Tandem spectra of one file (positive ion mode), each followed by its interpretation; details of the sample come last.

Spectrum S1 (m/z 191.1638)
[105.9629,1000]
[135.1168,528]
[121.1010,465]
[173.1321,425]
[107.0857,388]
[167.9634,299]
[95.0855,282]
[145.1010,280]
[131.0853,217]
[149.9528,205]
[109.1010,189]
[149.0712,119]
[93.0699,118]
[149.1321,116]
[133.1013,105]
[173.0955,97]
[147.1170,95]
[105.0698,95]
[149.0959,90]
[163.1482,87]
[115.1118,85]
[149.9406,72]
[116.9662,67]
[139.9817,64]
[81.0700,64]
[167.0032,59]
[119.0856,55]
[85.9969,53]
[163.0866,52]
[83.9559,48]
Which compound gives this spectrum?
Fragments with one fitting formula: 115.1118 C7H15O+. RT = 3.3 min

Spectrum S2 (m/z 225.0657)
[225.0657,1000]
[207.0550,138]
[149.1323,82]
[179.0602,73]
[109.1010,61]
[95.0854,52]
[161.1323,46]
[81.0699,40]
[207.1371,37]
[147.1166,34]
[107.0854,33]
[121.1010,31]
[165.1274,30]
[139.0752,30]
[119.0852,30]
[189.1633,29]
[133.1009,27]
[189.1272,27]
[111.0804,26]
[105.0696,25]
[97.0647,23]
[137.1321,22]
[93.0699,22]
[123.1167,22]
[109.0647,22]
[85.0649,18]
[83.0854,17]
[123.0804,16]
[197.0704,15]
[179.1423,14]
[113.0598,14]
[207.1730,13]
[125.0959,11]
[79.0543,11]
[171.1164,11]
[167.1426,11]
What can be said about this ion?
Ion formula C13H9N2O2+; adduct and structure open. This scan alone may not settle the call. RT = 3.4 min

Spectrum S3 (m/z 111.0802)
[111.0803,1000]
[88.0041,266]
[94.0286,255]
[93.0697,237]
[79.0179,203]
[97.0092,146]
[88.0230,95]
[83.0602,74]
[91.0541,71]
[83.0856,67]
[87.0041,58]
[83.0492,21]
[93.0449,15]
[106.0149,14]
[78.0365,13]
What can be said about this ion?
Likely formula C7H10O ([M+H]+, ion C7H11O+). RT = 3.4 min

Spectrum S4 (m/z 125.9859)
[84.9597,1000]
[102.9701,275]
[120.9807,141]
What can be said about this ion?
Probably not a sample metabolite as such: calcium adduct ion, CaC3H4NO2+. RT = 3.4 min

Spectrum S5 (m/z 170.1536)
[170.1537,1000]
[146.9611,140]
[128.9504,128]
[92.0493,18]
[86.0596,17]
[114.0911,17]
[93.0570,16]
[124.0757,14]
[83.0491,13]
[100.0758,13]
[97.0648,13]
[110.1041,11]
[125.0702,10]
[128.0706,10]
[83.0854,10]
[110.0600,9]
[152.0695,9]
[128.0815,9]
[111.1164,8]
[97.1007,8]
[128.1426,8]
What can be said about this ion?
Ion formula C10H20NO+; adduct and structure open. This scan alone may not settle the call. RT = 3.5 min

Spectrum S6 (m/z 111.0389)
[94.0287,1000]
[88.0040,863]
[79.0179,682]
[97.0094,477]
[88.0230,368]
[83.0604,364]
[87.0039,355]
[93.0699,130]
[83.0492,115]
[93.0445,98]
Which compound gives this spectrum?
Not annotated. RT = 3.5 min

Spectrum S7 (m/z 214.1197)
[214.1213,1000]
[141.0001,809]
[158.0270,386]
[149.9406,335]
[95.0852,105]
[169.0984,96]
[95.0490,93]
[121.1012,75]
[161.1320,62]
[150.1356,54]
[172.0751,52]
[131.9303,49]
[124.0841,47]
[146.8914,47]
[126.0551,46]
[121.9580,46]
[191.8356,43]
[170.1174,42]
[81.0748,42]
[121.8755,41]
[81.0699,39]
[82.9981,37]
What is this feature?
Ion formula C12H17NNaO+; adduct and structure open. Another ion of the same compound would help confirm this. RT = 3.6 min

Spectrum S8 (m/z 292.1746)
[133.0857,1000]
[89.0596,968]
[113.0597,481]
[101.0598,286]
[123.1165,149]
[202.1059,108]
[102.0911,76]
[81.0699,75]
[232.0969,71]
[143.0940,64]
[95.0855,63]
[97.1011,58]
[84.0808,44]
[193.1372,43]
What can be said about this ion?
Tentative composition C13H26NO6+. RT = 3.6 min.
Assigned peaks: 81.0699 C6H9+ | 84.0808 C5H10N+ | 89.0596 C4H9O2+ | 95.0855 C7H11+ | 97.1011 C7H13+ | 101.0598 C5H9O2+ | 102.0911 C5H12NO+ | 113.0597 C6H9O2+ | 123.1165 C9H15+ | 133.0857 C6H13O3+

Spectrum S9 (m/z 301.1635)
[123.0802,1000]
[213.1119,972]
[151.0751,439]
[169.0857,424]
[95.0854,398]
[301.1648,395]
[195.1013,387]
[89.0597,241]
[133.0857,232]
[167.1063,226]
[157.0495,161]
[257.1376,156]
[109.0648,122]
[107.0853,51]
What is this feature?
Tentative composition C15H25O6+. Another ion of the same compound would help confirm this. RT = 3.6 min.
Assigned peaks: 89.0597 C4H9O2+ | 95.0854 C7H11+ | 107.0853 C8H11+ | 109.0648 C7H9O+ | 123.0802 C8H11O+ | 133.0857 C6H13O3+ | 151.0751 C9H11O2+ | 157.0495 C7H9O4+ | 167.1063 C10H15O2+ | 169.0857 C9H13O3+ | 195.1013 C11H15O3+ | 213.1119 C11H17O4+ (C4H8O2 lost) | 257.1376 C13H21O5+ (C2H4O lost) | 301.1648 C15H25O6+ (precursor)

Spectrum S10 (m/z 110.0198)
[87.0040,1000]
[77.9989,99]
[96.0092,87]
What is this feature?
Probably not a sample metabolite as such: magnesium adduct ion, MgC2H4N3O+. This scan alone may not settle the call. RT = 3.7 min

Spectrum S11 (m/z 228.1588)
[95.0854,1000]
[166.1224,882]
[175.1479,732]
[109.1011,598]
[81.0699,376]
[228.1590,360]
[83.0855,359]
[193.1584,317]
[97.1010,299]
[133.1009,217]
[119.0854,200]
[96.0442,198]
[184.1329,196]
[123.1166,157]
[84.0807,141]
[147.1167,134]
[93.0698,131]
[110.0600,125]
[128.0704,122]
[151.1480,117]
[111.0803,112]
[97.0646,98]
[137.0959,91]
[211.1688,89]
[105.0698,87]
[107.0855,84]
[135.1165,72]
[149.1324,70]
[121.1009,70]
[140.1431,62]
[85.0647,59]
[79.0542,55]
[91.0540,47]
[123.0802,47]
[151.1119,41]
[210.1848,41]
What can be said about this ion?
Likely formula C12H21NO3 ([M+H]+, ion C12H22NO3+). RT = 3.7 min.
Assigned peaks: 79.0542 C6H7+ | 81.0699 C6H9+ | 83.0855 C6H11+ | 84.0807 C5H10N+ | 85.0647 C5H9O+ | 91.0540 C7H7+ | 93.0698 C7H9+ | 95.0854 C7H11+ | 96.0442 C5H6NO+ | 97.0646 C6H9O+ | 97.1010 C7H13+ | 105.0698 C8H9+ | 107.0855 C8H11+ | 109.1011 C8H13+ | 110.0600 C6H8NO+ | 111.0803 C7H11O+ | 119.0854 C9H11+ | 121.1009 C9H13+ | 123.0802 C8H11O+ | 123.1166 C9H15+ | 128.0704 C6H10NO2+ | 133.1009 C10H13+ (C2H9NO3 lost) | 135.1165 C10H15+ (C2H7NO3 lost) | 137.0959 C9H13O+ (C3H9NO2 lost) | 140.1431 C9H18N+ (C3H4O3 lost) | 147.1167 C11H15+ (CH7NO3 lost) | 149.1324 C11H17+ (CH5NO3 lost) | 151.1119 C10H15O+ (C2H7NO2 lost) | 151.1480 C11H19+ (CH3NO3 lost) | 166.1224 C10H16NO+ (C2H6O2 lost) | 184.1329 C10H18NO2+ (C2H4O lost) | 228.1590 C12H22NO3+ (precursor)

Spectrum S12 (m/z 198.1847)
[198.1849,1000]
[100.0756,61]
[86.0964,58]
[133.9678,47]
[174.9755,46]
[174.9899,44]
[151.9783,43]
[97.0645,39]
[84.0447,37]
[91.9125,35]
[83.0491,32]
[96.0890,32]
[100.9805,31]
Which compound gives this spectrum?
Likely formula C12H23NO ([M+H]+, ion C12H24NO+). RT = 3.7 min

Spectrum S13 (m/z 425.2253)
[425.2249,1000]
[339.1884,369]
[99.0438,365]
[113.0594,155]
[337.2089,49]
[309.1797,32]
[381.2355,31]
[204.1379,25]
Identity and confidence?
Likely formula C19H34N2O7 ([M+Na]+, ion C19H34N2NaO7+). Class: Carboxylic acids and derivatives. This scan alone may not settle the call. RT = 3.7 min.
Assigned peaks: 99.0438 C5H7O2+ | 113.0594 C6H9O2+ | 204.1379 C13H18NO+ | 309.1797 C16H25N2O4+ | 337.2089 C16H30N2NaO4+ (C3H4O3 lost) | 339.1884 C15H28N2NaO5+ (C4H6O2 lost) | 381.2355 C18H34N2NaO5+ (CO2 lost) | 425.2249 C19H34N2NaO7+ (precursor)
Candidates for C19H34N2O7 [M+Na]+, with the chance of each: C=C(C)C(=O)OCCOC(=O)NCC(C)(C)CC(C)CCNC(=O)OCCO 9% | C=C(C)C(=O)OCCOC(=O)NCCC(C)CC(C)(C)CNC(=O)OCCO 7% | C=C(C)C(=O)OCCOC(=O)NCC(C)CC(C)(C)CCNC(=O)OCCO (in silico) 6% | C=C(C)C(=O)OCCOC(=O)NCCC(C)(C)CC(C)CNC(=O)OCCO (in silico) 5% | not listed 73%

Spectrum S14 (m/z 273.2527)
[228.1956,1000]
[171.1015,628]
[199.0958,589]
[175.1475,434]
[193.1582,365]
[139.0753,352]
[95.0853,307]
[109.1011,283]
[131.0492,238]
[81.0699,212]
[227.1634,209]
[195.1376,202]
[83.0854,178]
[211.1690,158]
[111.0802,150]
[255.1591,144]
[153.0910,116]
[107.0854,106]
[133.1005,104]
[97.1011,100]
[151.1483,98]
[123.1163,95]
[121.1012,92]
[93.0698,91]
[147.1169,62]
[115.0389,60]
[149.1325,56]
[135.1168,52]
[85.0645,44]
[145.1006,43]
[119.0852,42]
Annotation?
Mass differences fit C2H7N to 228.1956. Fragments with one fitting formula: 123.1163 C9H15+, 97.1011 C7H13+, 83.0854 C6H11+. RT = 3.8 min

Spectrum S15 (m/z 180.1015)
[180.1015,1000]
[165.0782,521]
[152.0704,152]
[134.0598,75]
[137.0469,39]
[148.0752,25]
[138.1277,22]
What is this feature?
Tentatively ethyl 4-(methylamino)benzoate, CCOC(=O)c1ccc(NC)cc1 (C10H13NO2, [M+H]+). Class: Benzene and substituted derivatives. RT = 3.8 min.
Assigned peaks: 134.0598 C8H8NO+ (C2H6O lost) | 148.0752 C9H10NO+ (CH4O lost) | 152.0704 C8H10NO2+ (C2H4 lost) | 165.0782 C9H11NO2+• | 180.1015 C10H14NO2+ (precursor)
Candidates for C10H13NO2 [M+H]+, with the chance of each: ethyl 4-(methylamino)benzoate, CCOC(=O)c1ccc(NC)cc1 62% | methyl 4-(dimethylamino)benzoate, COC(=O)c1ccc(N(C)C)cc1 4% | not listed 34%

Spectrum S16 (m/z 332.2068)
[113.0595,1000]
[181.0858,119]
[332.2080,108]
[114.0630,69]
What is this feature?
Tentative composition C16H30NO6+. RT = 4.0 min.
Assigned peaks: 113.0595 C6H9O2+ | 181.0858 C10H13O3+ | 332.2080 C16H30NO6+ (precursor)

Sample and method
Species: Homo sapiens
Acquired on: Q Exactive
Material: tooth powder
Method: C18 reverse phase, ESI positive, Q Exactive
Extract: methanol-water (1:1)
Clinical group: no disease reported
Data set: phase2 1000 teeth
